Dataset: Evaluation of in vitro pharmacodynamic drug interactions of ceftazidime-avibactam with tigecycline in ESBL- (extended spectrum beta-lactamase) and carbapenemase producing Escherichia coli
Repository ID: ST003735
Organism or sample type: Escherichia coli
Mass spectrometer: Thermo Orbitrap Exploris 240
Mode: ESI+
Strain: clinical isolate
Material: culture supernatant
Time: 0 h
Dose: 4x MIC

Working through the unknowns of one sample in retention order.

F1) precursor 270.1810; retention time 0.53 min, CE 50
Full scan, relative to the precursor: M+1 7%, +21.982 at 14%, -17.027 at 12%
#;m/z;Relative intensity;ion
1;183.1482;1.00;C10H19N2O+ loss of C3H5NO2
2;225.1590;0.95;C12H21N2O2+ loss of CH3NO
3;211.1445;0.86;C11H19N2O2+ loss of C2H5NO
4;141.1021;0.83;C7H13N2O+
5;112.0759;0.78;C6H10NO+
6;183.9986;0.60;
ID: Ion formula probably C13H24N3O3+.

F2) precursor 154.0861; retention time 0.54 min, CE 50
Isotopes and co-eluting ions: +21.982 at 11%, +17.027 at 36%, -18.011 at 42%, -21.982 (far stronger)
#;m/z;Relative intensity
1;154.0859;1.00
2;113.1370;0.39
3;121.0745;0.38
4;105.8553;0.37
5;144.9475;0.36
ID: Composition C8H12NO2+; not identified further. Much of the strong signal is not assigned to this ion.

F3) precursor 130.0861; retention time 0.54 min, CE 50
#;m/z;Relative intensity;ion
1;84.0807;1.00;C5H10N+ loss of CH2O2
2;84.0443;0.94;C4H6NO+ loss of C2H6O
3;130.0863;0.28;precursor
4;56.0494;0.09;C3H6N+ loss of C3H6O2
5;41.0386;0.05;C3H5+ loss of C3H7NO2
6;57.0699;0.04;
ID: Tentatively Pipecolic acid, O=C(O)C1CCCCN1 (C6H11NO2, [M+H]+). Class: Carboxylic acids and derivatives. The spectrum may be mixed.
Chance of each structure for C6H11NO2 [M+H]+: Pipecolic acid, O=C(O)C1CCCCN1 (0.70); not listed (0.30)

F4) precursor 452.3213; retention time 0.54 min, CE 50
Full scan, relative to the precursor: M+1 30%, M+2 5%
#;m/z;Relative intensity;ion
1;155.0704;1.00;C8H11O3+
2;89.0600;0.84;C4H9O2+
3;90.8726;0.32;
4;111.0444;0.32;C6H7O2+
5;57.0698;0.30;C4H9+
6;83.0490;0.28;C5H7O+
7;145.1234;0.28;
ID: [M+NH4]+ of C22H42O8; probably Bis[2-(2-butoxyethoxy)ethyl] hexandioate, CCCCOCCOCCOC(=O)CCCCC(=O)OCCOCCOCCCC or a near isomer.
Chance of each structure for C22H42O8 [M+NH4]+: Bis[2-(2-butoxyethoxy)ethyl] hexandioate, CCCCOCCOCCOC(=O)CCCCC(=O)OCCOCCOCCCC (0.38); not listed (0.62)

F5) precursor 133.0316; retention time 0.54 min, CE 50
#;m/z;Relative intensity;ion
1;87.0262;1.00;C4H7S+ loss of CH2O2
2;61.0106;0.75;C2H5S+ loss of C3H4O2
3;87.0998;0.29;
4;133.0319;0.29;precursor
5;44.9794;0.21;CHS+ loss of C4H8O2
6;85.0286;0.12;C4H5O2+ loss of CH4S
7;77.0053;0.08;C2H5OS+ loss of C3H4O
8;86.0959;0.08;
9;110.8605;0.06;
ID: Ion C5H9O2S+, likely [M+H]+ of C5H8O2S; structure open. The spectrum may be mixed.
Chance of each structure for C5H8O2S [M+H]+: 3-methylsulfanyloxolan-2-one, CSC1CCOC1=O (0.19); not listed (0.81)

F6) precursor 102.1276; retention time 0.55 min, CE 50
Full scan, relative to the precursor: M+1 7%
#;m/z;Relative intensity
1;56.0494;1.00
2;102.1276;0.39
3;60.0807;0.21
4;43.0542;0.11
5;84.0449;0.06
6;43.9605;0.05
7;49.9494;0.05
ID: Composition C6H16N+; not identified further.

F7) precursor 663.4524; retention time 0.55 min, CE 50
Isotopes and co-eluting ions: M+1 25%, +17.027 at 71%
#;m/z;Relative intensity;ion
1;327.0787;1.00;C18H16O4P+
2;495.2617;0.99;
3;439.2038;0.52;C26H32O4P+
4;383.1403;0.49;C22H24O4P+
5;312.2208;0.28;
6;587.7643;0.24;
7;219.8446;0.23;
8;93.1055;0.21;
ID: [M+H]+ of C42H63O4P; probably Tris(2,4-di-tert-butylphenyl)phosphate, CC(C)(C)c1ccc(OP(=O)(Oc2ccc(C(C)(C)C)cc2C(C)(C)C)Oc2ccc(C(C)(C)C)cc2C(C)(C)C)c(C(C)(C)C)c1 or a near isomer. Class: Organic phosphoric acids and derivatives.
Chance of each structure for C42H63O4P [M+H]+: Tris(2,4-di-tert-butylphenyl)phosphate, CC(C)(C)c1ccc(OP(=O)(Oc2ccc(C(C)(C)C)cc2C(C)(C)C)Oc2ccc(C(C)(C)C)cc2C(C)(C)C)c(C(C)(C)C)c1 (0.40); tris(3,5-ditert-butylphenyl) phosphate, CC(C)(C)c1cc(OP(=O)(Oc2cc(C(C)(C)C)cc(C(C)(C)C)c2)Oc2cc(C(C)(C)C)cc(C(C)(C)C)c2)cc(C(C)(C)C)c1 (0.03); not listed (0.57)

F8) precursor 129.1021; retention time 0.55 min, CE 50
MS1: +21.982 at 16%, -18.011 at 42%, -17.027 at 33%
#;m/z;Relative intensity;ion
1;84.0807;1.00;C5H10N+ loss of CH3NO
2;84.0443;0.28;C4H6NO+ loss of C2H7N
3;129.1026;0.15;precursor
4;94.9302;0.11;
5;72.8796;0.11;
6;43.0359;0.10;
ID: Ion C6H13N2O+, likely [M+H]+ of C6H12N2O; structure open.
Chance of each structure for C6H12N2O [M+H]+: NC1CCCCNC1=O (0.18); not listed (0.82)
